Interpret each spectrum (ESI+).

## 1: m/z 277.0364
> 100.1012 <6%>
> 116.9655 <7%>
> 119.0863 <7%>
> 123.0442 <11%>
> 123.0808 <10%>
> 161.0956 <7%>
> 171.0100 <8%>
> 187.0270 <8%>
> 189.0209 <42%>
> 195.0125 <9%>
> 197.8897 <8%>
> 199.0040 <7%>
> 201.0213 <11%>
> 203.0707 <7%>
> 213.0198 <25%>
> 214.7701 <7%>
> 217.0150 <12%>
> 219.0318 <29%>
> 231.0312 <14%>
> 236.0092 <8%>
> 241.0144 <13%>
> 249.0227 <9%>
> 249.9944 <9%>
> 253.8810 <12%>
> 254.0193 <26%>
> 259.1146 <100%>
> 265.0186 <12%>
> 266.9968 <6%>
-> Fragments with one fitting formula: 123.0808 C8H11O+, 123.0442 C7H7O2+, 119.0863 C9H11+. No confident formula. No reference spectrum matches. tR 34 s.

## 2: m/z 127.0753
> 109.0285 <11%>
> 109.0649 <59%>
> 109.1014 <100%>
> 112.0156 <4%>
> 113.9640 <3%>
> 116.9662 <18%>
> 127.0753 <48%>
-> Fragments with one fitting formula: 109.0649 C7H9O+. No confident formula. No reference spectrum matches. tR 48 s.

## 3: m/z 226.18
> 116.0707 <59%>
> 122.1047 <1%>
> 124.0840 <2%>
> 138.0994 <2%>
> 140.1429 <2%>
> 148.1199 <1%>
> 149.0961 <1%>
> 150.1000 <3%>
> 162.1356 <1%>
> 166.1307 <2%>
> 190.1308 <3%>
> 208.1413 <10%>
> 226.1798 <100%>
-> Fragments with one fitting formula: 116.0707 C5H10NO2+. No confident formula. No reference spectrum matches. tR 135 s.

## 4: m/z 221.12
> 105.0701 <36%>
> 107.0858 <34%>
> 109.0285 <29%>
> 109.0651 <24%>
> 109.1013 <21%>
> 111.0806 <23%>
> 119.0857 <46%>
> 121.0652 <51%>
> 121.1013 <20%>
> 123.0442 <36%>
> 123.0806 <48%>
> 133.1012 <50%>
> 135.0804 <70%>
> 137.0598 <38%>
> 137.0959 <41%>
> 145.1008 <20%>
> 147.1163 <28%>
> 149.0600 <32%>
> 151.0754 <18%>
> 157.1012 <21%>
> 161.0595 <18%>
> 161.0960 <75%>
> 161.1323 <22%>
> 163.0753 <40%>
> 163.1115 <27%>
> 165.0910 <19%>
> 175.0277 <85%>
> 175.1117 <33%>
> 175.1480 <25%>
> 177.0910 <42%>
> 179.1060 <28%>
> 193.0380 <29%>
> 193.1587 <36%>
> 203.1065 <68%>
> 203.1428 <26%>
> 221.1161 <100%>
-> No confident formula. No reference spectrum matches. tR 172 s.

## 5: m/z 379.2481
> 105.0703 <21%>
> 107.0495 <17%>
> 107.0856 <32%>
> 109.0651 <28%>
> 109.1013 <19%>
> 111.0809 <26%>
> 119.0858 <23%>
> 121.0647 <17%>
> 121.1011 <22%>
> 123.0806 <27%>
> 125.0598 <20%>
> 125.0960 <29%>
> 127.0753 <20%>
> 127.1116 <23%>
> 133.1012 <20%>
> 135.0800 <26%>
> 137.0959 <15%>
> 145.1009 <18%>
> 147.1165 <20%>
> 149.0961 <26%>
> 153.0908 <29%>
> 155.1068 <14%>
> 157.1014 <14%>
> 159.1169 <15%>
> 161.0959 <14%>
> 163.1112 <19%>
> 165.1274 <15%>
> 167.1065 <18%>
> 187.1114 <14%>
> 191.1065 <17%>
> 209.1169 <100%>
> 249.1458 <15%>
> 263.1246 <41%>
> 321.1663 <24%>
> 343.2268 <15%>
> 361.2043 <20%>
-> Fragments with one fitting formula: 165.1274 C11H17O+, 159.1169 C12H15+, 157.1014 C12H13+, 155.1068 C9H15O2+, 149.0961 C10H13O+, 147.1165 C11H15+, 145.1009 C11H13+, 133.1012 C10H13+, 125.0598 C7H9O2+, 123.0806 C8H11O+, 119.0858 C9H11+, 111.0809 C7H11O+, 109.1013 C8H13+, 109.0651 C7H9O+, 107.0856 C8H11+, 107.0495 C7H7O+, 105.0703 C8H9+. No confident formula. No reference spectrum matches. tR 191 s.

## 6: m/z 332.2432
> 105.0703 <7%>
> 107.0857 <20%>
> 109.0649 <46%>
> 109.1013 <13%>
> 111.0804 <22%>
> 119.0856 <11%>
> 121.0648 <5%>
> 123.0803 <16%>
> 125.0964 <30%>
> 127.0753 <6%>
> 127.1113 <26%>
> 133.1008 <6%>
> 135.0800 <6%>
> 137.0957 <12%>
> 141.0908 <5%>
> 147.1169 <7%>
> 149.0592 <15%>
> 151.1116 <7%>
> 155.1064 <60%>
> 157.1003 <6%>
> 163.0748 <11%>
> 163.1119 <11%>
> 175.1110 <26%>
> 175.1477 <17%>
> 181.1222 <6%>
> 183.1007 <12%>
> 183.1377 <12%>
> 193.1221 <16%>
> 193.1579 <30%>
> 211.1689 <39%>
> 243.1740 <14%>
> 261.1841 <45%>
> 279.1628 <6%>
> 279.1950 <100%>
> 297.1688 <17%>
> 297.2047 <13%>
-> Fragments with one fitting formula: 125.0964 C8H13O+, 119.0856 C9H11+, 109.1013 C8H13+, 109.0649 C7H9O+, 107.0857 C8H11+, 105.0703 C8H9+. No confident formula. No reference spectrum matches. tR 191 s.

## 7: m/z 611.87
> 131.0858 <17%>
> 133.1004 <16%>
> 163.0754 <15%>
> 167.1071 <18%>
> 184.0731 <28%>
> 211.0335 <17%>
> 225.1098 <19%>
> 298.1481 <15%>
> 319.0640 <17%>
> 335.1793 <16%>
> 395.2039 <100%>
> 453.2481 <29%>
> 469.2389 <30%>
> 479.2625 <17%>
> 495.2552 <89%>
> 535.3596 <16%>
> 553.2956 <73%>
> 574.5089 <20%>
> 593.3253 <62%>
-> Fragments with one fitting formula: 167.1071 C10H15O2+, 133.1004 C10H13+, 131.0858 C10H11+. No confident formula. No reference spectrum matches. tR 215 s.

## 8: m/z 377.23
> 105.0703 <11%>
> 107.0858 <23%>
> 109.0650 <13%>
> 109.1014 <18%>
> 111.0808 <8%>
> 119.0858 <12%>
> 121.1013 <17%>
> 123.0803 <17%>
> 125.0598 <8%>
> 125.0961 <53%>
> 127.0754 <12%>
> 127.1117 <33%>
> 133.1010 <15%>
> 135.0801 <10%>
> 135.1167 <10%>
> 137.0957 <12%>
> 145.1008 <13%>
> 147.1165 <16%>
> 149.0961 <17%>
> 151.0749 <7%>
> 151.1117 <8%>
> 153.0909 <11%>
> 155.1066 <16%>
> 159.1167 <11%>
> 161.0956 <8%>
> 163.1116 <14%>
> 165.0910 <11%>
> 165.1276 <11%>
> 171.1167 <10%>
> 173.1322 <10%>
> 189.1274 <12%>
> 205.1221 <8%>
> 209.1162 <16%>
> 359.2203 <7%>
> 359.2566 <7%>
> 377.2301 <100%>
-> Fragments with one fitting formula: 173.1322 C13H17+, 171.1167 C13H15+, 165.1276 C11H17O+, 159.1167 C12H15+, 155.1066 C9H15O2+, 149.0961 C10H13O+, 147.1165 C11H15+, 145.1008 C11H13+, 135.1167 C10H15+, 133.1010 C10H13+, 127.1117 C8H15O+, 127.0754 C7H11O2+, 125.0961 C8H13O+, 125.0598 C7H9O2+, 119.0858 C9H11+, 111.0808 C7H11O+, 109.1014 C8H13+, 109.0650 C7H9O+, 107.0858 C8H11+, 105.0703 C8H9+. No confident formula. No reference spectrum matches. tR 221 s.

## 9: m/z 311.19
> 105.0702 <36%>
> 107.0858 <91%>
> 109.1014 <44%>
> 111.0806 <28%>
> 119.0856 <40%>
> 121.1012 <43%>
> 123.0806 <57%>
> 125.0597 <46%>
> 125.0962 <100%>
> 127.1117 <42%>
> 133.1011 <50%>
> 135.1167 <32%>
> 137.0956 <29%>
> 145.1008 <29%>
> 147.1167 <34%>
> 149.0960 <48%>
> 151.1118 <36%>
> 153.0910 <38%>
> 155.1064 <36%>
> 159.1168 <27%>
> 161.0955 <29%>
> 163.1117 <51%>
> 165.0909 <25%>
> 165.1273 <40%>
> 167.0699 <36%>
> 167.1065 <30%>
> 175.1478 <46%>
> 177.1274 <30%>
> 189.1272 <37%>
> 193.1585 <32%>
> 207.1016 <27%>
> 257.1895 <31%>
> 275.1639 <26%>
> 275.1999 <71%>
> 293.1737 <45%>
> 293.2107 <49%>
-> Fragments with one fitting formula: 163.1117 C11H15O+, 159.1168 C12H15+, 151.1118 C10H15O+, 147.1167 C11H15+, 145.1008 C11H13+, 135.1167 C10H15+, 133.1011 C10H13+, 127.1117 C8H15O+, 125.0962 C8H13O+, 123.0806 C8H11O+, 119.0856 C9H11+, 111.0806 C7H11O+, 109.1014 C8H13+, 107.0858 C8H11+, 105.0702 C8H9+. No confident formula. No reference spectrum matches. tR 221 s.

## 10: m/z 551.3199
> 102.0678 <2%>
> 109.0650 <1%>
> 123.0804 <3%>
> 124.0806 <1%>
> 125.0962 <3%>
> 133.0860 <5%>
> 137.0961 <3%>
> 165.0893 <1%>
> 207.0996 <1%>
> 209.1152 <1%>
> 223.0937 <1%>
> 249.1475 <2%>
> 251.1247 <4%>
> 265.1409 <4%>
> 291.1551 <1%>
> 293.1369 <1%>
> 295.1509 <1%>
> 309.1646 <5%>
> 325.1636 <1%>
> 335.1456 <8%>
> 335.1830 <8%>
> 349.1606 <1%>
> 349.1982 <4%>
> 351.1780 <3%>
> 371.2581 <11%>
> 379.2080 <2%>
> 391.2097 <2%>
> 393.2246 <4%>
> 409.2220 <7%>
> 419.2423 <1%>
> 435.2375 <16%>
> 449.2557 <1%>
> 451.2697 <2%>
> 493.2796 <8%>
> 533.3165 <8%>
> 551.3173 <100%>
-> Fragments with one fitting formula: 137.0961 C9H13O+, 133.0860 C6H13O3+, 125.0962 C8H13O+, 123.0804 C8H11O+, 109.0650 C7H9O+. No confident formula. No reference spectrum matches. tR 225 s.

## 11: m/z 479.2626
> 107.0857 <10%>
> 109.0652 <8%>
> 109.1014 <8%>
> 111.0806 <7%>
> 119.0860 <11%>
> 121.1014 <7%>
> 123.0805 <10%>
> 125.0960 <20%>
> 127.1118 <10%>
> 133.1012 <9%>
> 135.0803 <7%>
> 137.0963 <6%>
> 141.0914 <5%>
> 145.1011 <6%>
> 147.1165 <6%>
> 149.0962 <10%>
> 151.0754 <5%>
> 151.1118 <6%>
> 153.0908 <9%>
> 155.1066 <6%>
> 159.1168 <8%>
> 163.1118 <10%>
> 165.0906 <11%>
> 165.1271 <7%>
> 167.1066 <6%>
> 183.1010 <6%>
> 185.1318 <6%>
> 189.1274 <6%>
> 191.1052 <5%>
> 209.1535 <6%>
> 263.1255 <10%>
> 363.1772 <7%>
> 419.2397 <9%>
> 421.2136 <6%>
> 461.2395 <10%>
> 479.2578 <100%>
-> Fragments with one fitting formula: 163.1118 C11H15O+, 159.1168 C12H15+, 155.1066 C9H15O2+, 151.1118 C10H15O+, 149.0962 C10H13O+, 147.1165 C11H15+, 145.1011 C11H13+, 141.0914 C8H13O2+, 137.0963 C9H13O+, 133.1012 C10H13+, 127.1118 C8H15O+, 125.0960 C8H13O+, 123.0805 C8H11O+, 119.0860 C9H11+, 111.0806 C7H11O+, 109.1014 C8H13+, 109.0652 C7H9O+, 107.0857 C8H11+. No confident formula. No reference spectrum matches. tR 227 s.

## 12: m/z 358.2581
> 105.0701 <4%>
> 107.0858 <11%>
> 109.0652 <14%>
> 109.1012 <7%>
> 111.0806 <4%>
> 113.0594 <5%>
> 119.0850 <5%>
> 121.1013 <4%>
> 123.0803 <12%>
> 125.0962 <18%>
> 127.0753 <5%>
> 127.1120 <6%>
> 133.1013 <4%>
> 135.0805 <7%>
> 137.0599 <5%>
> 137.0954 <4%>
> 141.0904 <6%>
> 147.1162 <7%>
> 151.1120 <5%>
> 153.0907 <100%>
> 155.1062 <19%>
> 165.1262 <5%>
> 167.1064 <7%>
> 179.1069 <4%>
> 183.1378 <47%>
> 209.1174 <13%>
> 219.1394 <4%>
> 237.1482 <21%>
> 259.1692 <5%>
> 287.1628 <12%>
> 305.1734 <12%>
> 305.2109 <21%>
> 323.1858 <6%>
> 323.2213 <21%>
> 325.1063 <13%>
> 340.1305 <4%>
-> Fragments with one fitting formula: 147.1162 C11H15+, 135.0805 C9H11O+, 127.1120 C8H15O+, 125.0962 C8H13O+, 119.0850 C9H11+, 109.1012 C8H13+, 109.0652 C7H9O+, 107.0858 C8H11+. No confident formula. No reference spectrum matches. tR 232 s.

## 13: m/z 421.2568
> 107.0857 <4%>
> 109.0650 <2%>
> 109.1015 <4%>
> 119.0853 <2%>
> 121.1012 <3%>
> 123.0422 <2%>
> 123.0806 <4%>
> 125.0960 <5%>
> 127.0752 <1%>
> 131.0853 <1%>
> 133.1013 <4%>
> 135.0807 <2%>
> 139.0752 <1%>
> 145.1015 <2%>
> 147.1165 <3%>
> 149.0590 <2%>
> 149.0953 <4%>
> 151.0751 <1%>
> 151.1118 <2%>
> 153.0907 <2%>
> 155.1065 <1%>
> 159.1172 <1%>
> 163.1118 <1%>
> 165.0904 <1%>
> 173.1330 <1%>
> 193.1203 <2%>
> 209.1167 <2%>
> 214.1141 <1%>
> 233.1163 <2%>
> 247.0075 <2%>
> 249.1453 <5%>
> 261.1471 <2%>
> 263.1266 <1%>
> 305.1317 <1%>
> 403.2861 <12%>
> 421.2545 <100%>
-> Fragments with one fitting formula: 173.1330 C13H17+, 163.1118 C11H15O+, 159.1172 C12H15+, 151.1118 C10H15O+, 147.1165 C11H15+, 145.1015 C11H13+, 135.0807 C9H11O+, 133.1013 C10H13+, 131.0853 C10H11+, 125.0960 C8H13O+, 123.0806 C8H11O+, 119.0853 C9H11+, 109.1015 C8H13+, 109.0650 C7H9O+, 107.0857 C8H11+. No confident formula. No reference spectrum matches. tR 243 s.

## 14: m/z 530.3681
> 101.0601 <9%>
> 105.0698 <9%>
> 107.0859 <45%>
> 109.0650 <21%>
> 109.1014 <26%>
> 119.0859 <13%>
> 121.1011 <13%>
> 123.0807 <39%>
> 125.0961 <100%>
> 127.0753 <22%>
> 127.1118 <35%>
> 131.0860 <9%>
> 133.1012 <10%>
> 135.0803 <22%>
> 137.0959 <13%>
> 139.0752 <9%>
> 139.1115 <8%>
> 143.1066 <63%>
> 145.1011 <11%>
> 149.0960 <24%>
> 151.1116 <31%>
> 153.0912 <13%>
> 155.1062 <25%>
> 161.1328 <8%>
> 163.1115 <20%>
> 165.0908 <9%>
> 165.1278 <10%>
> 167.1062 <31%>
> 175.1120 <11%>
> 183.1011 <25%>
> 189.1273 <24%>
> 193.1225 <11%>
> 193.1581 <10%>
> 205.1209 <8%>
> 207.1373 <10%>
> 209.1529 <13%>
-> Fragments with one fitting formula: 165.1278 C11H17O+, 161.1328 C12H17+, 149.0960 C10H13O+, 145.1011 C11H13+, 133.1012 C10H13+, 131.0860 C10H11+, 127.1118 C8H15O+, 125.0961 C8H13O+, 123.0807 C8H11O+, 119.0859 C9H11+, 109.1014 C8H13+, 109.0650 C7H9O+, 107.0859 C8H11+, 105.0698 C8H9+, 101.0601 C5H9O2+. No confident formula. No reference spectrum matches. tR 249 s.

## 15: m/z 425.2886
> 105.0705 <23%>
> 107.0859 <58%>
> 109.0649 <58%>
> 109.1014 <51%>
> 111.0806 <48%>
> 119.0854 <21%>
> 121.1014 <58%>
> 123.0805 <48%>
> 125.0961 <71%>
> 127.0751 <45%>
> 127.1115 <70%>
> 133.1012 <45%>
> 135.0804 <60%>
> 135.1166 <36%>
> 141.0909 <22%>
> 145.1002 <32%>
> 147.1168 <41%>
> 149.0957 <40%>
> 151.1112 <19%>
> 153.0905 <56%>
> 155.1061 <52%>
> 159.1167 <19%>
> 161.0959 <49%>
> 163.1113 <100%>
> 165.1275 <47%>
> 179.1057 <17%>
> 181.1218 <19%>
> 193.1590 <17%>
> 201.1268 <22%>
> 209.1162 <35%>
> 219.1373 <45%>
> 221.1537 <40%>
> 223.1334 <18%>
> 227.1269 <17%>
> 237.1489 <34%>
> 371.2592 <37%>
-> Fragments with one fitting formula: 165.1275 C11H17O+, 159.1167 C12H15+, 147.1168 C11H15+, 135.1166 C10H15+, 135.0804 C9H11O+, 133.1012 C10H13+, 125.0961 C8H13O+, 123.0805 C8H11O+, 119.0854 C9H11+, 111.0806 C7H11O+, 109.1014 C8H13+, 109.0649 C7H9O+, 107.0859 C8H11+, 105.0705 C8H9+. No confident formula. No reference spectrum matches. tR 253 s.

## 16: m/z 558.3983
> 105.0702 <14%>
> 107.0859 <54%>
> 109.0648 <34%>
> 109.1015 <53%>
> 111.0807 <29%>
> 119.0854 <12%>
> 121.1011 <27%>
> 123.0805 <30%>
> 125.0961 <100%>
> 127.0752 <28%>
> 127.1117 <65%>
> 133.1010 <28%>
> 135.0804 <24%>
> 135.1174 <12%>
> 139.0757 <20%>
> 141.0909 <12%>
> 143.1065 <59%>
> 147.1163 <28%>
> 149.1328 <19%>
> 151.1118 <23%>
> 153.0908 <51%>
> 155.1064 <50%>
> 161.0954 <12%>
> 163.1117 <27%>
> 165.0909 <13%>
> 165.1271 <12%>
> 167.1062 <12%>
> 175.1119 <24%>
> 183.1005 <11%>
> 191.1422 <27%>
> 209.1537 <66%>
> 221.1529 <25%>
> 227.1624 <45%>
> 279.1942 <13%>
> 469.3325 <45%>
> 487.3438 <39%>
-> Fragments with one fitting formula: 163.1117 C11H15O+, 151.1118 C10H15O+, 149.1328 C11H17+, 147.1163 C11H15+, 135.1174 C10H15+, 133.1010 C10H13+, 125.0961 C8H13O+, 123.0805 C8H11O+, 119.0854 C9H11+, 111.0807 C7H11O+, 109.1015 C8H13+, 109.0648 C7H9O+, 107.0859 C8H11+, 105.0702 C8H9+. No confident formula. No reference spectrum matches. tR 266 s.

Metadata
Listed for the study as a whole: Homo sapiens, Felis catus
MS platform: qExactive
Extract: 70% methanol swab extract
Method: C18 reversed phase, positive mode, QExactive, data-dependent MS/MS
Project: Fermentation Festival Samples GNPS
Keywords: Fermentation
Repository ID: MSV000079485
